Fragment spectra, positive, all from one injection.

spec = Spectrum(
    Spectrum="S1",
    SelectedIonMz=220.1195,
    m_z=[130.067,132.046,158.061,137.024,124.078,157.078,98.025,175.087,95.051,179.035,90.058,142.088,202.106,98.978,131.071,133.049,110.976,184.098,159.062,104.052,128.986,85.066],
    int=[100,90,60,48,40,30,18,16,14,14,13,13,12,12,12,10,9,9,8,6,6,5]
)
The ion is C9H18NO5+. A better scan would help confirm this. RT = 38 s

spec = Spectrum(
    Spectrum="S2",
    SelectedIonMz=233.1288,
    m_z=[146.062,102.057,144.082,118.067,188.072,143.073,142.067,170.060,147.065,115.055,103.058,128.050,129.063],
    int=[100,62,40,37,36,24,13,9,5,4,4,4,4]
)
Tentatively 2-(dimethylamino)-3-(1H-indol-3-yl)propanoic acid, CN(C)C(Cc1c[nH]c2ccccc12)C(=O)O (C13H16N2O2, [M+H]+). (p = 0.64). RT = 80 s.
Annotated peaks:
- m/z 188.072 C11H10NO2+ (loss of C2H7N)
- m/z 146.062 C9H8NO+ (loss of C4H9NO)
- m/z 144.082 C10H10N+ (loss of C3H7NO2)
- m/z 143.073 C10H9N+•
- m/z 142.067 C10H8N+ (loss of C3H9NO2)
- m/z 118.067 C8H8N+
- m/z 115.055 C9H7+
- m/z 102.057 C4H8NO2+
Chance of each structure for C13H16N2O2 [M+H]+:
- 64% 2-(dimethylamino)-3-(1H-indol-3-yl)propanoic acid, CN(C)C(Cc1c[nH]c2ccccc12)C(=O)O
- 36% other

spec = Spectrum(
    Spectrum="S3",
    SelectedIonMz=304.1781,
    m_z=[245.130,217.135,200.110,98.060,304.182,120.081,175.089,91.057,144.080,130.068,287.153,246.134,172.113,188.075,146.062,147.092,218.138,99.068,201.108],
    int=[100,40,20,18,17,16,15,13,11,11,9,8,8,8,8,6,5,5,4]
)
Likely N=C(N)NCCCC1NC(=O)C(Cc2ccccc2)NC1=O or a close isomer (C15H21N5O2, [M+H]+). Likely class: Carboxylic acids and derivatives. (p = 0.73). RT = 60 s.
Annotated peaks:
- m/z 304.182 C15H22N5O2+ (precursor)
- m/z 287.153 C15H19N4O2+ (loss of NH3)
- m/z 245.130 C14H17N2O2+ (loss of CH5N3)
- m/z 217.135 C13H17N2O+ (loss of C2H5N3O)
- m/z 175.089 C10H11N2O+
- m/z 172.113 C12H14N+
- m/z 147.092 C9H11N2+
- m/z 120.081 C8H10N+
- m/z 98.060 C5H8NO+
Chance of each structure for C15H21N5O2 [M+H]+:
- 73% N=C(N)NCCCC1NC(=O)C(Cc2ccccc2)NC1=O
- 27% other

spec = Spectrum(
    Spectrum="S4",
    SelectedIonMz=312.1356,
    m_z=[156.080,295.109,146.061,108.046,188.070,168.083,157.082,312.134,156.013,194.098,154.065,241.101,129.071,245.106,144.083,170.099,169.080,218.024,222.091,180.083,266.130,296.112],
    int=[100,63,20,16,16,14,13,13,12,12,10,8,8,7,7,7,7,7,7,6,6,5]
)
The ion is C17H18N3O3+. RT = 265 s

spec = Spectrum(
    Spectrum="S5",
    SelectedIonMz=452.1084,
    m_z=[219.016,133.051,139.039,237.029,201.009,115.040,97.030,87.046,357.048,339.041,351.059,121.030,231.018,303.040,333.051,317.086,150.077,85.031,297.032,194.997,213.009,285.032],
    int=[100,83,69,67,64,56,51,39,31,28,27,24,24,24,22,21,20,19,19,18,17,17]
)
Low-mass fragments fit 115.040 C5H7O3+, 97.030 C5H5O2+, 87.046 C4H7O2+. Candidate ion formulas, none certain: C15H23N3O11P+ (score 0.24, explains 93%). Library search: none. RT = 43 s

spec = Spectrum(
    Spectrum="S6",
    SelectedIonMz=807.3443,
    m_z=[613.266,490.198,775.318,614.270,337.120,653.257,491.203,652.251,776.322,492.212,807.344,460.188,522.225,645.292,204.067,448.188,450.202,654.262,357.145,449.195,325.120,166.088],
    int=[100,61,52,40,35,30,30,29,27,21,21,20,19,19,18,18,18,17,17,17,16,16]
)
[M+H]+ of C41H50N4O13; a weak lead is C=CC1=C(C)C(Cc2[nH]c(C3c4[nH]c(Cc5[nH]c(C=O)c(C)c5CCOC5OC(CO)C(O)C(O)C5O)c(C)c4C(=O)C3C(=O)OC)c(CCC(=O)O)c2C)NC1=O or something close to it. (p = 0.62). RT = 286 s.
Annotated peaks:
- m/z 807.344 C41H51N4O13+ (precursor)
- m/z 654.262 C34H40NO12+
- m/z 492.212 C21H34NO12+
- m/z 450.202 C19H32NO11+
- m/z 449.195 C22H29N2O8+
- m/z 337.120 C19H17N2O4+
- m/z 325.120 C18H17N2O4+
- m/z 204.067 C11H10NO3+
- m/z 166.088 C9H12NO2+
Chance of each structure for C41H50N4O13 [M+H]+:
- 62% C=CC1=C(C)C(Cc2[nH]c(C3c4[nH]c(Cc5[nH]c(C=O)c(C)c5CCOC5OC(CO)C(O)C(O)C5O)c(C)c4C(=O)C3C(=O)OC)c(CCC(=O)O)c2C)NC1=O
- 38% other

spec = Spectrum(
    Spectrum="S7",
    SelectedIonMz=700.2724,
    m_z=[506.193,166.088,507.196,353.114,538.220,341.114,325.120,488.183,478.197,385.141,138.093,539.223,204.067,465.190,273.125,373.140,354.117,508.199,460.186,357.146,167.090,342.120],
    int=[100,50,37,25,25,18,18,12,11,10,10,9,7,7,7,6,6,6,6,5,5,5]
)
Ion formula probably C34H42N3O13+. (p = 0.73). RT = 244 s.
Annotated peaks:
- m/z 478.197 C20H32NO12+
- m/z 465.190 C22H29N2O9+
- m/z 460.186 C20H30NO11+
- m/z 385.141 C20H21N2O6+
- m/z 357.146 C19H21N2O5+
- m/z 353.114 C19H17N2O5+
- m/z 325.120 C18H17N2O4+
- m/z 273.125 C15H17N2O3+
- m/z 204.067 C11H10NO3+
- m/z 166.088 C9H12NO2+
- m/z 138.093 C8H12NO+

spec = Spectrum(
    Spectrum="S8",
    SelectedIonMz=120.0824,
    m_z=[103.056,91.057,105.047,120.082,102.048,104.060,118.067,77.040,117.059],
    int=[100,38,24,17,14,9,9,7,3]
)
Precursor loses NH3 to 103.056. Low-mass fragments fit 118.067 C8H8N+, 103.056 C8H7+. No formula scored well. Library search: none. RT = 32 s

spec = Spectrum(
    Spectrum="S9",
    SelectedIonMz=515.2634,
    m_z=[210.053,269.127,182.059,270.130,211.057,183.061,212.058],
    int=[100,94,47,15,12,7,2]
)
Ion formula probably C28H36N4NaO4+. (p = 0.53). RT = 84 s.
Annotated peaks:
- m/z 182.059 C10H9NNaO+

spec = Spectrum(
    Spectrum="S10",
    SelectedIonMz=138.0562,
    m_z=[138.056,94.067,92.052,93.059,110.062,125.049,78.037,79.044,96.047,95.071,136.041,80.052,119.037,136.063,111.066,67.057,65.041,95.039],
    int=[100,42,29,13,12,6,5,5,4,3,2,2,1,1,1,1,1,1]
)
The ion is C7H8NO2+. A better scan would help confirm this. RT = 16 s

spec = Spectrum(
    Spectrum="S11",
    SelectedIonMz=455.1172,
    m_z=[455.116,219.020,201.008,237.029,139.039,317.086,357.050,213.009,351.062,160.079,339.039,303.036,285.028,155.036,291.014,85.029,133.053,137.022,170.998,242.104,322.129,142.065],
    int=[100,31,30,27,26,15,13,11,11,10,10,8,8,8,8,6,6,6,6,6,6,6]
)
Low-mass fragments fit 155.036 C7H7O4+, 85.029 C4H5O2+. No formula scored well. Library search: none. RT = 40 s

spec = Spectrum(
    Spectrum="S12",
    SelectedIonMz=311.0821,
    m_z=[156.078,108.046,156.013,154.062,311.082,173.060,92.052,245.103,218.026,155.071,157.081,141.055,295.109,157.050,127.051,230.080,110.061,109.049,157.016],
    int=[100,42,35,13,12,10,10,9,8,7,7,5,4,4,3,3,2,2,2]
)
[M+H]+ of C12H14N4O4S, probably Sulfadimethoxine, COc1cc(NS(=O)(=O)c2ccc(N)cc2)nc(OC)n1. (p = 0.79). RT = 264 s.
Annotated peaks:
- m/z 311.082 C12H15N4O4S+ (precursor)
- m/z 218.026 C6H8N3O4S+ (*S(=O)(=O)Nc1cc(OC)nc(OC)n1)
- m/z 156.078 C6H10N3O2+ (*Nc1cc(OC)nc(OC)n1)
- m/z 156.013 C6H6NO2S+ (*S(=O)(=O)c1ccc(N)cc1)
- m/z 155.071 C8H11O3+
- m/z 154.062 C6H8N3O2+ (*Nc1cc(OC)nc(OC)n1)
Chance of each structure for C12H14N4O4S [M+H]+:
- 79% Sulfadimethoxine, COc1cc(NS(=O)(=O)c2ccc(N)cc2)nc(OC)n1
- 9% sulphamoprine, COc1cc(OC)nc(NS(=O)(=O)c2ccc(N)cc2)n1
- 5% Sulfadoxine, COc1ncnc(NS(=O)(=O)c2ccc(N)cc2)c1OC
- 7% other

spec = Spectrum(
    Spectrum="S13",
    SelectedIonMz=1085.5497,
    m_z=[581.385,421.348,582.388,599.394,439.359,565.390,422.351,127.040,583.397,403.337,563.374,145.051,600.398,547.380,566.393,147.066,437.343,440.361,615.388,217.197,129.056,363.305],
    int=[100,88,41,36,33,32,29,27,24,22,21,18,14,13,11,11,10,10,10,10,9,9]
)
Ion formula probably C54H85O22+. This spectrum alone may not be enough to confirm it. RT = 333 s

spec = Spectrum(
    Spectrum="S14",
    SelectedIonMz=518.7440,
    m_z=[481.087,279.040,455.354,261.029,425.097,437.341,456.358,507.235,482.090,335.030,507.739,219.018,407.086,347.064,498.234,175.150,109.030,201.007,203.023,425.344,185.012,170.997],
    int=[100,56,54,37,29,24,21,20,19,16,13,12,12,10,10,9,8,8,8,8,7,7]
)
Low-mass fragments fit 109.030 C6H5O2+. No formula scored well. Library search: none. RT = 308 s

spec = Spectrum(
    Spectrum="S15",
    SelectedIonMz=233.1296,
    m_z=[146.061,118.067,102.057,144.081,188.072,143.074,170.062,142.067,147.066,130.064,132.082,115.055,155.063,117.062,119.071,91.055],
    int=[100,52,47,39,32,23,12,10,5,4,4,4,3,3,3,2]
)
Tentatively 2-(dimethylamino)-3-(1H-indol-3-yl)propanoic acid, CN(C)C(Cc1c[nH]c2ccccc12)C(=O)O (C13H16N2O2, [M+H]+). (p = 0.64). RT = 81 s.
Annotated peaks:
- m/z 188.072 C11H10NO2+ (loss of C2H7N)
- m/z 170.062 C11H8NO+ (loss of C2H9NO)
- m/z 146.061 C9H8NO+ (loss of C4H9NO)
- m/z 144.081 C10H10N+ (loss of C3H7NO2)
- m/z 143.074 C10H9N+•
- m/z 142.067 C10H8N+ (loss of C3H9NO2)
- m/z 132.082 C9H10N+
- m/z 118.067 C8H8N+
- m/z 102.057 C4H8NO2+
Chance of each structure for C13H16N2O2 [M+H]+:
- 64% 2-(dimethylamino)-3-(1H-indol-3-yl)propanoic acid, CN(C)C(Cc1c[nH]c2ccccc12)C(=O)O
- 36% other

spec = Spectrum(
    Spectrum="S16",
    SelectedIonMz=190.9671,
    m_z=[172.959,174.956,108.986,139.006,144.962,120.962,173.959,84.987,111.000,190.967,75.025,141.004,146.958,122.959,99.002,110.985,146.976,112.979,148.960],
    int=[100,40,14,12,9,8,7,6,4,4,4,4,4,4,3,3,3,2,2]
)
C7H5Cl2O2+; most likely C7H4Cl2O2 as [M+H]+. No structure assigned. RT = 295 s

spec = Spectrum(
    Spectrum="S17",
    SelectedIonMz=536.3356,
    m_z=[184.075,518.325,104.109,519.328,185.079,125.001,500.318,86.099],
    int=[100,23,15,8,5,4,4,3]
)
C26H51NO8P+; most likely C26H50NO8P as [M+H]+. No structure assigned. Likely class: Glycerophospholipids. (p = 0.80). RT = 347 s.
Annotated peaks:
- m/z 518.325 C26H49NO7P+ (loss of H2O)
- m/z 184.075 C5H15NO4P+

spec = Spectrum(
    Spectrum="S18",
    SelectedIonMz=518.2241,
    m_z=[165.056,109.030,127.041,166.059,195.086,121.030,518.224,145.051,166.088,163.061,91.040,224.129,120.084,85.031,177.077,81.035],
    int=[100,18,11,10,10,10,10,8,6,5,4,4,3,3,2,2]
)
Low-mass fragments fit 127.041 C6H7O3+, 109.030 C6H5O2+. No formula scored well. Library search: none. RT = 29 s

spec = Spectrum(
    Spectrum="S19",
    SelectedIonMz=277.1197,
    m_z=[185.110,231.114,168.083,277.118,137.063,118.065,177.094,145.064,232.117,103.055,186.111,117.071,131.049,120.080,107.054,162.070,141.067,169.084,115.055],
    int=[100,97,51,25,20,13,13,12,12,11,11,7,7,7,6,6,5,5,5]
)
C14H17N2O4+; most likely C14H16N2O4 as [M+H]+. No structure assigned. A better scan would help confirm this. (p = 0.84). RT = 51 s.
Annotated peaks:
- m/z 277.118 C14H17N2O4+ (precursor)
- m/z 231.114 C13H15N2O2+ (loss of CH2O2)
- m/z 177.094 C11H13O2+
- m/z 168.083 C12H10N+
- m/z 141.067 C6H9N2O2+
- m/z 118.065 C8H8N+
- m/z 117.071 C9H9+
- m/z 115.055 C9H7+
- m/z 103.055 C8H7+

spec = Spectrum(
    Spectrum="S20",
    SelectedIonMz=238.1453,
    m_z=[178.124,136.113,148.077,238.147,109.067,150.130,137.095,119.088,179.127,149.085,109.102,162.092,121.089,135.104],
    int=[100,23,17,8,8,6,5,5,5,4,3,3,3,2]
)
C13H20NO3+; most likely C13H19NO3 as [M+H]+. No structure assigned. (p = 0.86). RT = 325 s.
Annotated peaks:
- m/z 238.147 C13H20NO3+ (precursor)
- m/z 178.124 C11H16NO+ (loss of C2H4O2)
- m/z 148.077 C9H10NO+ (loss of C4H10O2)
- m/z 136.113 C9H14N+
- m/z 109.067 C7H9O+

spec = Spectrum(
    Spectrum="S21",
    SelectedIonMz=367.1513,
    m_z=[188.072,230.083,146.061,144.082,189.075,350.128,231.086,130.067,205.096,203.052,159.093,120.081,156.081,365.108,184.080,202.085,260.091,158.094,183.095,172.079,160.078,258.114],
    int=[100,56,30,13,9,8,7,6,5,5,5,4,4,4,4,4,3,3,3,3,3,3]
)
[M+H]+ of C17H22N2O7; a weak lead is 1-beta-D-Glucopyranosyl-L-tryptophan, NC(Cc1cn(C2OC(CO)C(O)C(O)C2O)c2ccccc12)C(=O)O or something close to it. (p = 0.62). RT = 34 s.
Annotated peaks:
- m/z 350.128 C17H20NO7+ (loss of NH3)
- m/z 230.083 C13H12NO3+
- m/z 188.072 C11H10NO2+
- m/z 159.093 C10H11N2+
- m/z 156.081 C11H10N+
- m/z 146.061 C9H8NO+
- m/z 144.082 C10H10N+
- m/z 130.067 C9H8N+
- m/z 120.081 C8H10N+
Chance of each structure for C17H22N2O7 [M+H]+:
- 29% Tryptophan 2-C-mannoside, NC(Cc1c(C2OC(CO)C(O)C(O)C2O)[nH]c2ccccc12)C(=O)O
- 9% 1-beta-D-Glucopyranosyl-L-tryptophan, NC(Cc1cn(C2OC(CO)C(O)C(O)C2O)c2ccccc12)C(=O)O
- 4% NC(Cc1c[nH]c2ccccc12)C(=O)OC1C(O)OC(CO)C(O)C1O
- 58% other

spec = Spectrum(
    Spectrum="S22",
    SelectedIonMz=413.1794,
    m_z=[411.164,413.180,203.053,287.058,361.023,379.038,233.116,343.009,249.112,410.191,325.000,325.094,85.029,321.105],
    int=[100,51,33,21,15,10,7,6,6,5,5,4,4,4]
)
The ion is C18H30NaO9+. A better scan would help confirm this. RT = 192 s

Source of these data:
Source given for the study: food metagenome
MS platform: maXis
Study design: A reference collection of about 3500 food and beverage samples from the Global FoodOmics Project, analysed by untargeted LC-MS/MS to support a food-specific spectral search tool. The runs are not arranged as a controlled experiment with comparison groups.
Material: food and beverage
Method: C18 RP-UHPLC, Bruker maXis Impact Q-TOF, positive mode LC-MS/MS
Extract: ethanol
Project: Global Foodomics dataset 3500
MassIVE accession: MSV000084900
